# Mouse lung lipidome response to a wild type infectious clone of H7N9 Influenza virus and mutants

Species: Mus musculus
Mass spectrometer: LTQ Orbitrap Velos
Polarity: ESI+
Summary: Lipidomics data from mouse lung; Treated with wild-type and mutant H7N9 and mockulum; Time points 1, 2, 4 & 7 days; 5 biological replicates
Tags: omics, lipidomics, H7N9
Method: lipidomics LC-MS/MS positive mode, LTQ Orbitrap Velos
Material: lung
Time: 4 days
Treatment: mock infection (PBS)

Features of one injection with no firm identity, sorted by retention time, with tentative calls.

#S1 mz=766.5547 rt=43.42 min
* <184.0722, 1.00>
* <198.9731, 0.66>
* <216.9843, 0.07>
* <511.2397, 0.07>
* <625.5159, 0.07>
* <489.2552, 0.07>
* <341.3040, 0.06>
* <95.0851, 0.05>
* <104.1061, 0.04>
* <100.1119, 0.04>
Ion formula probably C40H81NO10P+. A better scan would help confirm this.

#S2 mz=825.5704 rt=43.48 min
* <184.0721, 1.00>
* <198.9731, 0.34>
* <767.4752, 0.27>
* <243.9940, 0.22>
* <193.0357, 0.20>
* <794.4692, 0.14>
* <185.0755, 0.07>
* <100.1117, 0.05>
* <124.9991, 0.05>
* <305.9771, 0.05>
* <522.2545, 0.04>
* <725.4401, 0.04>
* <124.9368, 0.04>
Ion formula probably C45H82N2O9P+.

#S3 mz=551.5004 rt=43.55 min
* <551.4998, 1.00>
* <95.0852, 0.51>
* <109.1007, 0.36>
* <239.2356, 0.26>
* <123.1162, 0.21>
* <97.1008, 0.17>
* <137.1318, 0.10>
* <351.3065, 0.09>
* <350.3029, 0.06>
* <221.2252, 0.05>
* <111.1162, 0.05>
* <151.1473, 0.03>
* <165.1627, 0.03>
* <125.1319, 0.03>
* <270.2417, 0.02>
The ion is C35H67O4+. Likely class: Glycerolipids.

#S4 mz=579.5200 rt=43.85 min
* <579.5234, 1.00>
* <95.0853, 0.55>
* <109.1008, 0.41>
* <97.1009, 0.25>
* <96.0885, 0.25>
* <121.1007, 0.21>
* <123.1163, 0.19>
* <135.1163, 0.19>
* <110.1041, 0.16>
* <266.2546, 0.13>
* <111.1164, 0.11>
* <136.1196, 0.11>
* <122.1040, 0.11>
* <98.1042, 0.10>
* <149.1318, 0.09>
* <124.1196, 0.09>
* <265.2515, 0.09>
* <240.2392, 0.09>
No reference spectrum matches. Formula: undetermined. Fragments with one fitting formula: 109.1008 C8H13+, 97.1009 C7H13+, 95.0853 C7H11+.

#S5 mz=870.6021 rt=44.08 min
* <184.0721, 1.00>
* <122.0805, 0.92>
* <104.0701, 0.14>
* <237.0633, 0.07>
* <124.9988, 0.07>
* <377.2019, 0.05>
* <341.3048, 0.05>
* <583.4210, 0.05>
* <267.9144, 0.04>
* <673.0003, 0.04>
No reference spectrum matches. Formula: undetermined. Fragments with one fitting formula: 122.0805 C4H12NO3+, 104.0701 C4H10NO2+.

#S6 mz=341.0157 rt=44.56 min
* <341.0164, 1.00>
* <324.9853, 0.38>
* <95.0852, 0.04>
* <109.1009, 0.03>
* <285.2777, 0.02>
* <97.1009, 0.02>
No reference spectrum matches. Formula candidates: C10H15O9P2+ (73% of fragment height). Fragments with one fitting formula: 109.1009 C8H13+, 97.1009 C7H13+, 95.0852 C7H11+.

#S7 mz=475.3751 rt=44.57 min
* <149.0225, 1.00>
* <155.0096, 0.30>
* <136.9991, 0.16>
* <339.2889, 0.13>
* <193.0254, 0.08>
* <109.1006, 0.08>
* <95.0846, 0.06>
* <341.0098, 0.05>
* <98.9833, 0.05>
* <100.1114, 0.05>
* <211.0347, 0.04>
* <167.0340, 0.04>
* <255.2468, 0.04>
Ion formula probably C30H51O4+. Likely class: Benzene and substituted derivatives.
Candidates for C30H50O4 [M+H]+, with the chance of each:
- 2-docosoxycarbonylbenzoic acid, CCCCCCCCCCCCCCCCCCCCCCOC(=O)c1ccccc1C(=O)O: 0.14
- Diundecyl phthalate, CCCCCCCCCCCOC(=O)c1ccccc1C(=O)OCCCCCCCCCCC: 0.12
- bis(9-methyldecyl) benzene-1,2-dicarboxylate, CC(C)CCCCCCCCOC(=O)c1ccccc1C(=O)OCCCCCCCCC(C)C: 0.05
- bis(2-ethylnonyl) benzene-1,2-dicarboxylate, CCCCCCCC(CC)COC(=O)c1ccccc1C(=O)OCC(CC)CCCCCCC: 0.03
- 2-(20-methylhenicosoxycarbonyl)benzoic acid, CC(C)CCCCCCCCCCCCCCCCCCCOC(=O)c1ccccc1C(=O)O: 0.03
- none of these: 0.63

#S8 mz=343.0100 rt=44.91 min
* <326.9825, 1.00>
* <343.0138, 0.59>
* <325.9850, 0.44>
Reads as inorganic or metal-containing ion. A better scan would help confirm this.

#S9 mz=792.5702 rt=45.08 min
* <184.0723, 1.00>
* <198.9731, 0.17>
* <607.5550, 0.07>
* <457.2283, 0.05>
Ion C42H83NO10P+, likely [M+H]+ of C42H82NO10P; structure open. Likely class: Glycerophospholipids.

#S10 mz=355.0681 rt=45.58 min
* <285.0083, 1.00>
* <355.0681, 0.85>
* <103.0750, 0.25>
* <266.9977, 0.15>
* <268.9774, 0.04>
Reads as siloxane background ion.

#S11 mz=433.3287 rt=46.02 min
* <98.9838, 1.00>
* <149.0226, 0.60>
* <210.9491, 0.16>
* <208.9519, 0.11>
Ion formula probably C27H45O4+. Much of the strong signal is not assigned to this ion.

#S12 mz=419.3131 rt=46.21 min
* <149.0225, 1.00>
Ion C26H43O4+, likely [M+H]+ of C26H42O4; structure open.
Candidates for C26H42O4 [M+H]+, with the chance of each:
- Diisononyl phthalate, CC(C)CCCCCCOC(=O)c1ccccc1C(=O)OCCCCCCC(C)C: 0.29
- Octyl decyl phthalate, CCCCCCCCCCOC(=O)c1ccccc1C(=O)OCCCCCCCC: 0.05
- Dinonyl phthalate, CCCCCCCCCOC(=O)c1ccccc1C(=O)OCCCCCCCCC: 0.04
- Di(2-nonyl) phthalate, CCCCCCCC(C)OC(=O)c1ccccc1C(=O)OC(C)CCCCCCC: 0.03
- none of these: 0.59

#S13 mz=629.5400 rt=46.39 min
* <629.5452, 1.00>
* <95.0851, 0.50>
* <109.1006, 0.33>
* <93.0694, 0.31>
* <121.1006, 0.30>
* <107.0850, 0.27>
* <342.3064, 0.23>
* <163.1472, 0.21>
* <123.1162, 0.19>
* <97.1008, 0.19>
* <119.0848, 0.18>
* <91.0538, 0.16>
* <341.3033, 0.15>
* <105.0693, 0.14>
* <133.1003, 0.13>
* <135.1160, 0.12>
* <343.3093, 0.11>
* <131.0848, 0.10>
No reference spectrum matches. Formula candidates: C40H73N2OS+ (96% of fragment height); C36H73N2O6+ (94% of fragment height). Fragments with one fitting formula: 109.1006 C8H13+, 95.0851 C7H11+, 93.0694 C7H9+.

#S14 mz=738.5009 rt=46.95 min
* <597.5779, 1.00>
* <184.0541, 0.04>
The ion is C41H73NO8P+. A better scan would help confirm this. Much of the strong signal is not assigned to this ion.

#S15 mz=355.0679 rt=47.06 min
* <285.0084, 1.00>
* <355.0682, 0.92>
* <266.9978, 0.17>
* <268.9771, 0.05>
Reads as siloxane background ion.

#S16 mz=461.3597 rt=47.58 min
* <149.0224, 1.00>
Ion C29H49O4+, likely [M+H]+ of C29H48O4; structure open. Likely class: Benzene and substituted derivatives.
Candidates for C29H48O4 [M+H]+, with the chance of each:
- 1-O-decyl 2-O-undecyl benzene-1,2-dicarboxylate, CCCCCCCCCCCOC(=O)c1ccccc1C(=O)OCCCCCCCCCC: 0.16
- 2-henicosoxycarbonylbenzoic acid, CCCCCCCCCCCCCCCCCCCCCOC(=O)c1ccccc1C(=O)O: 0.10
- 2-O-heptan-2-yl 1-O-tetradecyl benzene-1,2-dicarboxylate, CCCCCCCCCCCCCCOC(=O)c1ccccc1C(=O)OC(C)CCCCC: 0.03
- none of these: 0.71

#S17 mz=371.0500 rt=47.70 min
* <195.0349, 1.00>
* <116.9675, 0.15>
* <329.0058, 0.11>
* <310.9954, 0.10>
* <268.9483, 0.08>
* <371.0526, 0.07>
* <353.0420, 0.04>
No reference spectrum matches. Formula candidates: C15H16FN2O4S2+ (92% of fragment height).

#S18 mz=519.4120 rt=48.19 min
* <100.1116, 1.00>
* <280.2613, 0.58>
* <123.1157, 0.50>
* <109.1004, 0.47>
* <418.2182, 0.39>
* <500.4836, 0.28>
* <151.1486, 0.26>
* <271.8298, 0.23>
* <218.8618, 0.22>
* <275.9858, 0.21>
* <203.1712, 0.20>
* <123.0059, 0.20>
Ion formula probably C31H55N2O4+.

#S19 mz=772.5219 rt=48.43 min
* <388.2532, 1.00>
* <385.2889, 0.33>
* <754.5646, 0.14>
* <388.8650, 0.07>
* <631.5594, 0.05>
The ion is C45H75NO7P+. A better scan would help confirm this.

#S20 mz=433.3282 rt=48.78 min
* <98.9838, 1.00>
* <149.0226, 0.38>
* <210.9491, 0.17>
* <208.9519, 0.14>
Ion formula probably C27H45O4+. A better scan would help confirm this. Much of the strong signal is not assigned to this ion.

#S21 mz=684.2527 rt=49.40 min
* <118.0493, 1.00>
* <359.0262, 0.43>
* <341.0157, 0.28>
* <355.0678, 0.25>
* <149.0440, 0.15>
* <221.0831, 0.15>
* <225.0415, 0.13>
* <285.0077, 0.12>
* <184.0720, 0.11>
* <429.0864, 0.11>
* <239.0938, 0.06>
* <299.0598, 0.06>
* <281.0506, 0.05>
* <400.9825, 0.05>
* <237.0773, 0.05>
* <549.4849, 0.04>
Reads as siloxane background ion.

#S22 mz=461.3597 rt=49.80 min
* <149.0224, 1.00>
Ion formula probably C29H49O4+.

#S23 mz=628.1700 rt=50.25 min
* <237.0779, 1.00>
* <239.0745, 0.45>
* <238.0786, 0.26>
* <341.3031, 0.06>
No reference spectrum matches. Formula: undetermined.

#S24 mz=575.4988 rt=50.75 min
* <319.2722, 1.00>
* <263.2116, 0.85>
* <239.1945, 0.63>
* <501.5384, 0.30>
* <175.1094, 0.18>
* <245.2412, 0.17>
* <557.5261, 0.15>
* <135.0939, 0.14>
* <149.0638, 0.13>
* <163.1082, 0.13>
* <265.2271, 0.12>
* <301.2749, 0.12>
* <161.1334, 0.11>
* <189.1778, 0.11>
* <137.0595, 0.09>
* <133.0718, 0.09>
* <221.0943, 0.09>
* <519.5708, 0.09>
The ion is C37H67O4+. A better scan would help confirm this. Much of the strong signal is not assigned to this ion.

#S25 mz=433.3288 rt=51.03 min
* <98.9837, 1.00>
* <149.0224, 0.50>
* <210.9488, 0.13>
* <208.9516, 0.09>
Ion formula probably C27H45O4+. Much of the strong signal is not assigned to this ion.
